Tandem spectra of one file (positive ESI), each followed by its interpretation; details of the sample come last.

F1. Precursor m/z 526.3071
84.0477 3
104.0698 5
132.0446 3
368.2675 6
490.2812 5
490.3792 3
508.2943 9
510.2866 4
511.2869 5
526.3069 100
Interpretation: Losses from the precursor: H2O to 508.2943. Small ions: 104.0698 C4H10NO2+. Eluted at 6.5 min.

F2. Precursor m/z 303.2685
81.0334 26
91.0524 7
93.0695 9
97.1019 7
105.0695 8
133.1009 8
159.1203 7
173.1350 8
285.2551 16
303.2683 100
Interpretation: Ion formula C21H35O+; adduct and structure open. Eluted at 6.5 min.

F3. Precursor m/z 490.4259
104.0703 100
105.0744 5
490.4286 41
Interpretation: Tentative composition C31H56NO3+. Eluted at 6.5 min.
Possible structures for C31H55NO3 [M+H]+ (probability): CC(C)CCCC(C)C1CCC2C3CC=C4CC(OC(O)NCCCO)CCC4(C)C3CCC12C (0.28); none of these (0.72)

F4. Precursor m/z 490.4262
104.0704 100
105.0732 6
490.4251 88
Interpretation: Tentative composition C31H56NO3+. This scan alone may not settle the call. Eluted at 6.5 min.

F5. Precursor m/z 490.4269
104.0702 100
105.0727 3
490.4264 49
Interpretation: Tentative composition C31H56NO3+. This scan alone may not settle the call. Eluted at 6.5 min.

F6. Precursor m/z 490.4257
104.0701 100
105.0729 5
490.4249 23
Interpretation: Tentative composition C31H56NO3+. Eluted at 6.6 min.
Possible structures for C31H55NO3 [M+H]+ (probability): CC(C)CCCC(C)C1CCC2C3CC=C4CC(OC(O)NCCCO)CCC4(C)C3CCC12C (0.12); none of these (0.88)

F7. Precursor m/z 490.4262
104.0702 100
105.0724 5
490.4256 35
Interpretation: Tentative composition C31H56NO3+. This scan alone may not settle the call. Eluted at 6.6 min.

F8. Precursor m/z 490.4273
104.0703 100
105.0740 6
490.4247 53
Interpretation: Tentative composition C31H56NO3+. This scan alone may not settle the call. Eluted at 6.6 min.

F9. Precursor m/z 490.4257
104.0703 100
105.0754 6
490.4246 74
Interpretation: Tentative composition C31H56NO3+. Likely class: Steroids and steroid derivatives. Eluted at 6.6 min.

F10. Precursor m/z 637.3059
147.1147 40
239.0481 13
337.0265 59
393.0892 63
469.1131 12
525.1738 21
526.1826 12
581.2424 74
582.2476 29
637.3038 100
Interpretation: Losses from the precursor: C4H8 to 581.2424. Eluted at 6.7 min.

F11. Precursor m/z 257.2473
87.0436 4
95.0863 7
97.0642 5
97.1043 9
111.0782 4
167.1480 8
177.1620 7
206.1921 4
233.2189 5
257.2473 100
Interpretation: Tentative composition C16H33O2+. Eluted at 6.7 min.

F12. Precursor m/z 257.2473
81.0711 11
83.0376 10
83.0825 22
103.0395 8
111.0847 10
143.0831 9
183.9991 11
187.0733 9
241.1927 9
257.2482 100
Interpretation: Tentative composition C16H33O2+. Eluted at 6.8 min.

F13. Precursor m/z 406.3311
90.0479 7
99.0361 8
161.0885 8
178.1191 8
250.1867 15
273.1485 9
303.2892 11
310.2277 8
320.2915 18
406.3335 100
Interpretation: Tentative composition C25H44NO3+. Eluted at 6.8 min.

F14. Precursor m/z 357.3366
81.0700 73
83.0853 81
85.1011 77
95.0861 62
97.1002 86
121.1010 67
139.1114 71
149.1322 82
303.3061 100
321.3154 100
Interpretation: Losses from the precursor: 2 H2O to 321.3154. C22H45O3+; most likely C22H44O3 as [M+H]+. No structure assigned. Likely class: Fatty Acyls. Eluted at 6.9 min.
Possible structures for C22H44O3 [M+H]+ (probability): 22-hydroxydocosanoate, O=C(O)CCCCCCCCCCCCCCCCCCCCCO (0.31); 9-hydroxydocosanoic acid, CCCCCCCCCCCCCC(O)CCCCCCCC(=O)O (0.03); none of these (0.66)

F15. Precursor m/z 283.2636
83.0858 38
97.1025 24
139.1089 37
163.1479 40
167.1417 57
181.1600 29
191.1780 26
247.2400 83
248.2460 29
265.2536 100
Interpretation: Losses from the precursor: H2O to 265.2536. Fragment formulas: 265.2536 C18H33O+, 83.0858 C6H11+. Ion formula C18H35O2+; adduct and structure open. Eluted at 7.0 min.

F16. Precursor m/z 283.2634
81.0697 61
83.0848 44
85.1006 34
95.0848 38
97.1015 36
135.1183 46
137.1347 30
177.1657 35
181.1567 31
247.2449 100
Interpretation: Ion formula C18H35O2+; adduct and structure open. This scan alone may not settle the call. Eluted at 7.0 min.

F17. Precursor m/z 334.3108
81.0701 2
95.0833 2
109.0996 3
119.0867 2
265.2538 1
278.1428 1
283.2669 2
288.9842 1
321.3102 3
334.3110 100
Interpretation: Tentative composition C22H40NO+. Eluted at 7.0 min.

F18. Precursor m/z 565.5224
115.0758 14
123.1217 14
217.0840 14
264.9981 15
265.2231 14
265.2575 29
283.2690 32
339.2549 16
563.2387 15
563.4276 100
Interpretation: Small ions: 115.0758 C6H11O2+. Eluted at 7.1 min.

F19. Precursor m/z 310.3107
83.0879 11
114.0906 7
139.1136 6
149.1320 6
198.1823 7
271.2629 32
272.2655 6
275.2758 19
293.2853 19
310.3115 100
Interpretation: Ion formula C20H40NO+; adduct and structure open. Eluted at 7.1 min.

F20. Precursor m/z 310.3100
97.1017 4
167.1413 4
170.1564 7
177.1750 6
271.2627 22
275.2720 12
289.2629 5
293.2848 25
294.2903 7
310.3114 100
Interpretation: Losses from the precursor: H2O + NH3 to 275.2720. Main product ions: 293.2848 C20H37O+, 275.2720 C20H35+, 97.1017 C7H13+. Tentative composition C20H40NO+. Eluted at 7.1 min.

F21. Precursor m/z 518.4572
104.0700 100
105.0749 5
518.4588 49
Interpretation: Small ions: 104.0700 C4H10NO2+. Tentative formulas, best first: C33H60NO3+ (41% of fragment height). If right, neutral C33H59NO3, [M+H]+. Eluted at 7.2 min.

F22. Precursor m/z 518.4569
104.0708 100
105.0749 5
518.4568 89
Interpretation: Small ions: 104.0708 C4H10NO2+. Tentative formulas, best first: C33H60NO3+ (53% of fragment height). If right, neutral C33H59NO3, [M+H]+. Eluted at 7.2 min.

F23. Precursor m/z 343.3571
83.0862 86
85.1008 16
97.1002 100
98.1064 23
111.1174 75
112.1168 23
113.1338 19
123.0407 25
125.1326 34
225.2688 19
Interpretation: Small ions: 111.1174 C8H15+, 97.1002 C7H13+, 83.0862 C6H11+. Tentative formulas, best first: C22H47O2+ (42% of fragment height). If right, neutral C22H46O2, [M+H]+. Eluted at 7.3 min.

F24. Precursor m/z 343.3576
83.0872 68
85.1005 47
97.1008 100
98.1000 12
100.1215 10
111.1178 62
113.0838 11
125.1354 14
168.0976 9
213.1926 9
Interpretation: Small ions: 97.1008 C7H13+, 85.1005 C6H13+. Eluted at 7.3 min.

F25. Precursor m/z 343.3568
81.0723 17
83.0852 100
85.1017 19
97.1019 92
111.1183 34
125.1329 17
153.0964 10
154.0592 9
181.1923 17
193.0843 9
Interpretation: Small ions: 125.1329 C9H17+, 85.1017 C6H13+, 83.0852 C6H11+. Eluted at 7.3 min.

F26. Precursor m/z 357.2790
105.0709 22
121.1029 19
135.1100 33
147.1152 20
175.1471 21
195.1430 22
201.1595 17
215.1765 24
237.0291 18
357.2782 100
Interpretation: Ion formula C24H37O2+; adduct and structure open. This scan alone may not settle the call. Much of the strong signal is not assigned to this ion. Eluted at 7.4 min.

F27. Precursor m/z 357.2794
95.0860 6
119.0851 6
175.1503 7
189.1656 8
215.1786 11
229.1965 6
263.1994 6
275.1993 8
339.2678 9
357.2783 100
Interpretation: Losses from the precursor: H2O to 339.2678. Fragment formulas: 339.2678 C24H35O+, 275.1993 C18H27O2+, 263.1994 C17H27O2+, 215.1786 C16H23+, 119.0851 C9H11+, 95.0860 C7H11+. Ion formula C24H37O2+; adduct and structure open. Eluted at 7.4 min.

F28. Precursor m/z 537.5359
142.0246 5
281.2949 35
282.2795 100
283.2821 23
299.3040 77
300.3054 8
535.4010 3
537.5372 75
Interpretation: Tentative composition C34H69N2O2+. This spectrum alone may not be enough to confirm it. Eluted at 7.5 min.
Possible structures for C34H68N2O2 [M+H]+ (probability): N-[2-(hexadecanoylamino)ethyl]hexadecanamide, CCCCCCCCCCCCCCCC(=O)NCCNC(=O)CCCCCCCCCCCCCCC (0.48); none of these (0.52)

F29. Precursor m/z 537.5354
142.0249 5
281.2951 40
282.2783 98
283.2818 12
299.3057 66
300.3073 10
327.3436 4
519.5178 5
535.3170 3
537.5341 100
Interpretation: Tentative composition C34H69N2O2+. This spectrum alone may not be enough to confirm it. Eluted at 7.5 min.
Possible structures for C34H68N2O2 [M+H]+ (probability): N-[2-(hexadecanoylamino)ethyl]hexadecanamide, CCCCCCCCCCCCCCCC(=O)NCCNC(=O)CCCCCCCCCCCCCCC (0.48); none of these (0.52)

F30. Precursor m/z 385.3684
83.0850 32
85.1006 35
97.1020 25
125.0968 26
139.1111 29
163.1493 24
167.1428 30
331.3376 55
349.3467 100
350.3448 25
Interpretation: Losses from the precursor: 2 H2O to 349.3467. Small ions: 85.1006 C6H13+, 83.0850 C6H11+. Eluted at 7.5 min.

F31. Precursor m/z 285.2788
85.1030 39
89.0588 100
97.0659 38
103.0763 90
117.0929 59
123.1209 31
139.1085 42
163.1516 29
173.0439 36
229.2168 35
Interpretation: Losses from the precursor: C4H8 to 229.2168. Small ions: 89.0588 C4H9O2+. Eluted at 7.5 min.

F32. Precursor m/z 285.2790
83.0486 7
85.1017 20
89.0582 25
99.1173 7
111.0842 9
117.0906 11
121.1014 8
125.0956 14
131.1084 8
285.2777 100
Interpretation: Assigned ions: 125.0956 C8H13O+, 85.1017 C6H13+. Ion formula C18H37O2+; adduct and structure open. Eluted at 7.5 min.

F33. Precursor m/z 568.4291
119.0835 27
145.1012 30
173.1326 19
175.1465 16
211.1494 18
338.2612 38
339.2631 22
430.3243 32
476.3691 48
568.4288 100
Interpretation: Small ions: 173.1326 C13H17+, 145.1012 C11H13+. Eluted at 7.8 min.

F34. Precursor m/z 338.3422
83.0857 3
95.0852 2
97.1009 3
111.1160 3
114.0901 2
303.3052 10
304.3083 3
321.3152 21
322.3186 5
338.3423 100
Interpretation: Losses from the precursor: NH3 to 321.3152, H2O + NH3 to 303.3052. A weak lead: FA 22:1 amide, C22H43NO, [M+H]+. Eluted at 7.8 min.
